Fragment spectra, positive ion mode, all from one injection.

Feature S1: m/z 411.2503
msms = [(97.0651,55,"C6H9O+"),(107.0864,43,"C8H11+"),(119.0852,384,"C9H11+"),(121.1034,39),(123.0807,63,"C8H11O+"),(135.0813,83,"C9H11O+"),(137.0948,49),(139.0001,59,"C4H4NaO4+"),(145.0991,44),(147.1205,40),(149.1342,47),(157.1000,47),(161.1337,57),(169.0889,42),(175.1139,40),(175.1508,55),(197.1255,45),(237.1082,40,"C11H18NaO4+ (loss of C13H18)"),(261.1807,51),(309.2530,47),(310.2589,65),(319.2429,47,"C24H31+ (loss of H5NaO4)"),(355.2632,114),(356.2711,43),(409.1812,40),(411.2500,999,"precursor")]
Interpretation: Best ion formula, uncertain: C24H36NaO4+. This scan alone may not settle the call. (p = 0.78). tR 349 s.

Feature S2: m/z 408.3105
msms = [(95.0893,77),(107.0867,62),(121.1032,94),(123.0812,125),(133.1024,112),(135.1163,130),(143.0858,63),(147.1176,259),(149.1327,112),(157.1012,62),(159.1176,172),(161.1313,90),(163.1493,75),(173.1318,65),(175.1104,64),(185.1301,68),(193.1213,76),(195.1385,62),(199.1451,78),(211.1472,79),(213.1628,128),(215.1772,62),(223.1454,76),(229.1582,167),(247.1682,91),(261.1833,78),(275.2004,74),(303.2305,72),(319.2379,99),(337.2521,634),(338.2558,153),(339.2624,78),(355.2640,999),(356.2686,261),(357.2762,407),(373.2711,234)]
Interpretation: Small ions: 173.1318 C13H17+, 157.1012 C12H13+, 149.1327 C11H17+, 143.0858 C11H11+, 135.1163 C10H15+, 123.0812 C8H11O+. tR 363 s.

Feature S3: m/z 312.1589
msms = [(69.0739,17),(84.0831,17),(85.0871,21),(103.0557,61),(105.0343,23),(107.0857,18),(109.1023,16),(112.0760,116,"C6H10NO+"),(115.0547,23),(123.0798,65,"C8H11O+ (loss of C11H11NO2)"),(131.0482,183,"C9H7O+ (loss of C10H15NO2)"),(138.0936,44),(139.0906,18),(141.0700,717,"C11H9+ (loss of C8H13NO3)"),(142.0737,84),(149.0585,124),(157.0181,17),(159.0431,30),(160.0518,19),(161.0593,73,"C10H9O2+ (loss of C9H13NO)"),(164.1024,24),(169.0639,999,"C12H9O+ (loss of C7H13NO2)"),(170.0685,102),(181.0798,18),(185.0587,17),(197.0589,212,"C13H9O2+ (loss of C6H13NO)"),(198.0642,18),(199.0743,314,"C13H11O2+ (loss of C6H11NO)"),(200.0764,50),(227.0686,430),(228.0735,84),(312.1603,40,"precursor")]
Interpretation: [M+H]+ of C19H21NO3, probably Piperettine, O=C(C=CC=CC=Cc1ccc2c(c1)OCO2)N1CCCCC1. (p = 0.71). tR 364 s.
Structure candidates for C19H21NO3 [M+H]+, most likely first: Piperettine, O=C(C=CC=CC=Cc1ccc2c(c1)OCO2)N1CCCCC1, p=0.71; not listed, p=0.29

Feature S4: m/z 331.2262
msms = [(81.0700,78,"C6H9+"),(105.0327,99,"C7H5O+"),(105.0720,96),(107.0875,132),(109.1005,93,"C8H13+"),(119.0868,125),(121.1040,89),(123.0469,131),(123.0802,94,"C8H11O+"),(133.1009,256,"C10H13+ (loss of C11H18O3)"),(135.0444,223,"C8H7O2+ (loss of C13H24O)"),(137.0581,177),(147.1176,119,"C11H15+ (loss of C10H16O3)"),(149.0586,495,"C9H9O2+ (loss of C12H22O)"),(169.1022,80),(175.0762,84),(175.1113,301,"C12H15O+ (loss of C9H16O2)"),(183.0789,77),(187.0733,78),(191.1045,162),(193.1216,966,"C12H17O2+ (loss of C9H14O)"),(194.1246,94),(201.0914,462,"C13H13O2+ (loss of C8H18O)"),(215.1042,86),(217.1212,212,"C14H17O2+ (loss of C7H14O)"),(225.1278,98),(231.1368,188,"C15H19O2+ (loss of C6H12O)"),(233.1501,140),(243.1360,133),(245.1502,111),(257.1531,191,"C17H21O2+ (loss of C4H10O)"),(271.1691,306,"C18H23O2+ (loss of C3H8O)"),(285.2182,88),(295.2041,186,"C21H27O+ (loss of 2 H2O)"),(313.2153,999,"C21H29O2+ (loss of H2O)"),(314.2214,227)]
Interpretation: Tentatively 11-Hydroxy-THC, CCCCCc1cc(O)c2c(c1)OC(C)(C)C1CCC(CO)=CC21 or a related isomer (C21H30O3, [M+H]+). (p = 0.68). tR 392 s.
Structure candidates for C21H30O3 [M+H]+, most likely first: 11-Hydroxy-THC, CCCCCc1cc(O)c2c(c1)OC(C)(C)C1CCC(CO)=CC21, p=0.36; 7-Hydroxycannabidiol, C=C(C)C1CCC(CO)=CC1c1c(O)cc(CCCCC)cc1O, p=0.18; 8-Hydroxy-delta-9-THC, CCCCCc1cc(O)c2c(c1)OC(C)(C)C1CC(O)C(C)=CC21, p=0.11; 6beta-hydroxycannabidiol, C=C(C)C1CC(O)C(C)=CC1c1c(O)cc(CCCCC)cc1O, p=0.09; CCCCCc1cc(O)c2c(c1)OC(C)(C)C1CC=C(C)C(O)C21, p=0.04; not listed, p=0.22

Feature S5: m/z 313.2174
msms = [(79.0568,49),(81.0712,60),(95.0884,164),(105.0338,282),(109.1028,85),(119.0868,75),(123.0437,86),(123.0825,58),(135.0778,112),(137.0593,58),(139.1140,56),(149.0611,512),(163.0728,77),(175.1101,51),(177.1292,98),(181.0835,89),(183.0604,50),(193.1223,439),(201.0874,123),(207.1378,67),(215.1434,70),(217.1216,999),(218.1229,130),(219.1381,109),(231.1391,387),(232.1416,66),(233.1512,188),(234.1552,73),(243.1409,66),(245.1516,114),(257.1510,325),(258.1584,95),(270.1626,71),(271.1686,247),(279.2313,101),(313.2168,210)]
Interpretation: Ion formula C21H29O2+; adduct and structure open. This scan alone may not settle the call. tR 392 s.

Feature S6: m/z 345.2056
msms = [(79.0558,19),(86.0986,82),(95.0496,28),(95.0864,31),(99.0437,20),(105.0338,31),(105.0713,43),(112.0767,85),(123.0417,42),(123.0807,45,"C8H11O+"),(133.0605,21),(135.0444,999,"C8H7O2+"),(136.0479,49),(137.0532,32),(140.1054,22),(145.0652,32),(149.0606,21),(161.0606,20),(161.0975,28),(163.0747,49,"C10H11O2+ (loss of C11H18O2)"),(165.0872,19),(182.1562,19),(187.0772,25),(189.0896,23),(193.1214,123,"C12H17O2+ (loss of C9H12O2)"),(207.1373,33),(211.1130,24),(217.1225,41,"C14H17O2+ (loss of C7H12O2)"),(222.1875,84),(229.1214,28),(231.1384,41,"C15H19O2+ (loss of C6H10O2)"),(257.1522,40),(271.1288,19),(299.2014,77,"C20H27O2+ (loss of CH2O2)"),(300.2029,43),(327.1913,54)]
Interpretation: Ion C21H29O4+, likely [M+H]+ of C21H28O4; structure open. (p = 0.77). tR 411 s.

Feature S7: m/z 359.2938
msms = [(81.0725,218),(93.0714,249),(95.0864,523,"C7H11+"),(107.0862,400,"C8H11+"),(109.1019,456,"C8H13+"),(119.0863,128,"C9H11+"),(121.1016,681,"C9H13+"),(123.1173,201,"C9H15+"),(133.1010,219,"C10H13+"),(135.1167,999,"C10H15+"),(137.1304,83),(147.1173,297,"C11H15+"),(149.0971,107),(149.1318,899,"C11H17+"),(150.1358,95),(151.1130,91),(159.1167,107,"C12H15+"),(161.1323,138,"C12H17+ (loss of C12H22O2)"),(163.1108,100,"C11H15O+ (loss of C13H24O)"),(163.1475,423,"C12H19+ (loss of C12H20O2)"),(167.1057,163,"C10H15O2+ (loss of C14H24)"),(175.1471,234,"C13H19+ (loss of C11H20O2)"),(177.1267,141,"C12H17O+ (loss of C12H22O)"),(177.1623,150),(181.1217,188,"C11H17O2+ (loss of C13H22)"),(187.1471,117,"C14H19+ (loss of C10H20O2)"),(189.1624,155),(195.1371,241,"C12H19O2+ (loss of C12H20)"),(203.1782,121,"C15H23+ (loss of C9H16O2)"),(209.1523,124,"C13H21O2+ (loss of C11H18)"),(217.1931,92),(235.1685,81,"C15H23O2+ (loss of C9H16)"),(249.1833,173,"C16H25O2+ (loss of C8H14)"),(263.1998,121,"C17H27O2+ (loss of C7H12)"),(323.2744,154,"C24H35+ (loss of 2 H2O)"),(359.2949,402,"precursor")]
Interpretation: [M+H-H2O]+ of C24H40O3; best candidate, uncertain: Lithocholic acid, CC(CCC(=O)O)C1CCC2C3CCC4CC(O)CCC4(C)C3CCC12C. Likely class: Steroids and steroid derivatives. (p = 0.60). tR 415 s.
Structure candidates for C24H40O3 [M+H-H2O]+, most likely first: Lithocholic acid, CC(CCC(=O)O)C1CCC2C3CCC4CC(O)CCC4(C)C3CCC12C, p=0.60; CC(CCC(=O)O)C1CCC2C3CCC4CCCC(O)C4(C)C3CCC12C, p=0.04; 7alpha-Hydroxy-5beta-cholan-24-oic Acid, CC(CCC(=O)O)C1CCC2C3C(O)CC4CCCCC4(C)C3CCC12C, p=0.03; not listed, p=0.33

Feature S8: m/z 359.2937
msms = [(81.0724,180),(93.0716,300),(95.0866,672),(107.0866,445),(109.1017,498,"C8H13+"),(119.0857,184,"C9H11+"),(121.1016,643,"C9H13+"),(123.1161,153,"C9H15+"),(133.1012,314,"C10H13+"),(135.1168,999,"C10H15+"),(145.1017,122,"C11H13+"),(147.1166,381,"C11H15+"),(149.0958,102,"C10H13O+"),(149.1320,891,"C11H17+"),(151.1109,124,"C10H15O+"),(153.0909,108,"C9H13O2+"),(159.1165,114,"C12H15+"),(161.1312,205),(163.1116,116,"C11H15O+ (loss of C13H24O)"),(163.1478,527,"C12H19+ (loss of C12H20O2)"),(167.1068,99,"C10H15O2+ (loss of C14H24)"),(173.1330,98,"C13H17+ (loss of C11H22O2)"),(175.1469,250),(177.1257,168),(177.1624,223),(181.1223,123,"C11H17O2+ (loss of C13H22)"),(187.1474,101,"C14H19+ (loss of C10H20O2)"),(189.1639,151,"C14H21+ (loss of C10H18O2)"),(195.1369,276,"C12H19O2+ (loss of C12H20)"),(203.1785,202,"C15H23+ (loss of C9H16O2)"),(209.1519,173),(235.1691,130,"C15H23O2+ (loss of C9H16)"),(249.1857,169,"C16H25O2+ (loss of C8H14)"),(263.2011,181,"C17H27O2+ (loss of C7H12)"),(323.2742,94,"C24H35+ (loss of 2 H2O)"),(359.2958,436,"precursor")]
Interpretation: [M+H-H2O]+ of C24H40O3; best candidate, uncertain: Lithocholic acid, CC(CCC(=O)O)C1CCC2C3CCC4CC(O)CCC4(C)C3CCC12C. Likely class: Steroids and steroid derivatives. (p = 0.60). tR 417 s.
Structure candidates for C24H40O3 [M+H-H2O]+, most likely first: Lithocholic acid, CC(CCC(=O)O)C1CCC2C3CCC4CC(O)CCC4(C)C3CCC12C, p=0.60; CC(CCC(=O)O)C1CCC2C3CCC4CCCC(O)C4(C)C3CCC12C, p=0.04; 7alpha-Hydroxy-5beta-cholan-24-oic Acid, CC(CCC(=O)O)C1CCC2C3C(O)CC4CCCCC4(C)C3CCC12C, p=0.03; not listed, p=0.33

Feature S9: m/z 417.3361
msms = [(93.0689,43,"C7H9+"),(95.0876,75),(99.0464,80),(109.0690,34),(119.0852,57,"C9H11+"),(120.0898,52),(123.0797,68,"C8H11O+"),(123.1178,35),(137.0593,999,"C8H9O2+"),(137.0986,40),(138.0616,132),(139.0733,36),(145.1014,35),(149.0627,34),(151.0738,68),(159.1181,40),(161.1323,56,"C12H17+"),(163.0731,36),(165.0500,47),(165.0908,54,"C10H13O2+"),(175.0774,46),(177.0877,94),(181.0827,38),(189.0925,44),(191.0998,47),(195.0926,56),(199.1143,33),(205.1203,42),(207.0985,128),(209.0749,45),(217.1207,38),(255.1210,77),(269.2208,34),(283.1178,45),(357.2777,65,"C24H37O2+ (loss of C3H8O)"),(417.3323,59,"precursor")]
Interpretation: Best ion formula, uncertain: C27H45O3+. This scan alone may not settle the call. (p = 0.80). tR 433 s.

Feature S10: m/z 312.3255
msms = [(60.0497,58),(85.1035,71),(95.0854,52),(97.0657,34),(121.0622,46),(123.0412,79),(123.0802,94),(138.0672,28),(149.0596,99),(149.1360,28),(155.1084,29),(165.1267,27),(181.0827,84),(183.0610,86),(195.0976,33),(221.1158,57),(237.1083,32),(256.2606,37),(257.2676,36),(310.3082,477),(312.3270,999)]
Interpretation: Best ion formula, uncertain: C20H42NO+. This scan alone may not settle the call. tR 541 s.

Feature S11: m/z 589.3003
msms = [(97.0658,11),(123.0417,24),(123.0803,18),(137.0564,13),(163.0744,10),(179.0670,11),(181.0842,17),(193.0862,12),(197.0738,10),(209.0799,21),(211.0947,15),(223.0908,11),(255.1232,23),(288.1470,63),(289.1508,21),(299.1389,104,"C17H19N2O3+"),(300.1409,79),(301.1538,999,"C17H21N2O3+"),(302.1571,190),(303.1595,29),(313.1607,11),(329.1539,14),(343.1719,12),(587.4672,18)]
Interpretation: Tentatively CCC1=C(C)C(=O)NC1=Cc1[nH]c(Cc2[nH]c(CC3=NC(=O)C(C)=C3CC)c(CCC(=O)O)c2C)c(C)c1CCC(=O)O or a related isomer (C33H40N4O6, [M+H]+). Likely class: Tetrapyrroles and derivatives. (p = 0.50). tR 542 s.
Structure candidates for C33H40N4O6 [M+H]+, most likely first: CCC1=C(C)C(=Cc2[nH]c(Cc3[nH]c(C=C4NC(=O)C(CC)=C4C)c(C)c3CCC(=O)O)c(CCC(=O)O)c2C)NC1=O, p=0.25; CCC1=C(C)C(=Cc2[nH]c(Cc3[nH]c(C=C4NC(=O)C(C)=C4CC)c(C)c3CCC(=O)O)c(CCC(=O)O)c2C)NC1=O, p=0.20; CCC1=C(C)C(=O)N=C1Cc1[nH]c(Cc2[nH]c(CC3=NC(=O)C(C)=C3CC)c(C)c2CCC(=O)O)c(CCC(=O)O)c1C, p=0.06; CCC1=C(C)C(=O)NC1=Cc1[nH]c(Cc2[nH]c(CC3=NC(=O)C(C)=C3CC)c(CCC(=O)O)c2C)c(C)c1CCC(=O)O, p=0.04; not listed, p=0.45

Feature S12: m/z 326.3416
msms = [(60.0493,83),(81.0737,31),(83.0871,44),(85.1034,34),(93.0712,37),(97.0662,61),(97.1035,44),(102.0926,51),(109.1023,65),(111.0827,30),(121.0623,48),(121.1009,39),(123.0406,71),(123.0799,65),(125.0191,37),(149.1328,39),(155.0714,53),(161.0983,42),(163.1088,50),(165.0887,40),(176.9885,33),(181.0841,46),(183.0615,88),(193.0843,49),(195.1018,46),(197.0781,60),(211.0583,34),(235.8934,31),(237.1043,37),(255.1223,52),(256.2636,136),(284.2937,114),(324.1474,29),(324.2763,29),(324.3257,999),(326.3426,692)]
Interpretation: Best ion formula, uncertain: C21H44NO+. tR 553 s.

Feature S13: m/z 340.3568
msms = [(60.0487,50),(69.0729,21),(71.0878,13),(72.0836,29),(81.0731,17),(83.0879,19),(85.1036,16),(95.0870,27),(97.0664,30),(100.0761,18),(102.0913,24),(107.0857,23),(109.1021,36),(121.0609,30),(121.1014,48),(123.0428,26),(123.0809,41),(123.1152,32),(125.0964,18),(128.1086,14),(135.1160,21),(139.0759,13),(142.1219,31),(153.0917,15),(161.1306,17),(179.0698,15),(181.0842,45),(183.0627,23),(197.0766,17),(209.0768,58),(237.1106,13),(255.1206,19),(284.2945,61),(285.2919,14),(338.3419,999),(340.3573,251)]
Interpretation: Ion formula C22H46NO+; adduct and structure open. tR 569 s.

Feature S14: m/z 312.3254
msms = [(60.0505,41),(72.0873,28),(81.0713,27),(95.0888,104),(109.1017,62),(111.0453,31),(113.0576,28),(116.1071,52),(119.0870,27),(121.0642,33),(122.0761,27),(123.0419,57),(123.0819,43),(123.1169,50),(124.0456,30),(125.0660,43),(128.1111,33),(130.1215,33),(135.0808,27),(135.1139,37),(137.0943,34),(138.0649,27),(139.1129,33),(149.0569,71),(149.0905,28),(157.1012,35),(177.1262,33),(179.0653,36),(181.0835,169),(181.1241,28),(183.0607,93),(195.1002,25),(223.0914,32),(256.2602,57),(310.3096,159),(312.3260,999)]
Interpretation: Best ion formula, uncertain: C20H42NO+. tR 571 s.

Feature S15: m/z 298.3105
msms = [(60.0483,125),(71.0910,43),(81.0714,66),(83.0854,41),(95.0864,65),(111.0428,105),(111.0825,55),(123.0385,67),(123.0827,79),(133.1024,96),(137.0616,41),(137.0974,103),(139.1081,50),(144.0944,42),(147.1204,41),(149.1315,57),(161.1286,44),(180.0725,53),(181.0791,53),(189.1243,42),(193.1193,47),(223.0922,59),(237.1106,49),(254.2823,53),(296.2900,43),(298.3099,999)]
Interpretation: Best ion formula, uncertain: C19H40NO+. tR 581 s.

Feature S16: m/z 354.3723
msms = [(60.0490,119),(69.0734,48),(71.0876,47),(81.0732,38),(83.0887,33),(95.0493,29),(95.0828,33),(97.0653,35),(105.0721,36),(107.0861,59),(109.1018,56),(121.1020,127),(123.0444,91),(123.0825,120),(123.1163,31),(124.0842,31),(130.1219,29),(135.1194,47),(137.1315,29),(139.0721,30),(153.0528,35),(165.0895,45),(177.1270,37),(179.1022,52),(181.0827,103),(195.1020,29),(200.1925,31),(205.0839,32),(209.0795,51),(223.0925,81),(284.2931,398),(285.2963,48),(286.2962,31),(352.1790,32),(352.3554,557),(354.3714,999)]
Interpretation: Best ion formula, uncertain: C23H48NO+. tR 584 s.

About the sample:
Species: Homo sapiens
MS platform: maXis
Preparation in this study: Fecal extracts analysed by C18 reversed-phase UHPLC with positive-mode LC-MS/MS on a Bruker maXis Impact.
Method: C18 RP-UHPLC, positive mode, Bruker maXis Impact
Material: feces
Treatment: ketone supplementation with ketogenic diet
Time: post supplementation
Data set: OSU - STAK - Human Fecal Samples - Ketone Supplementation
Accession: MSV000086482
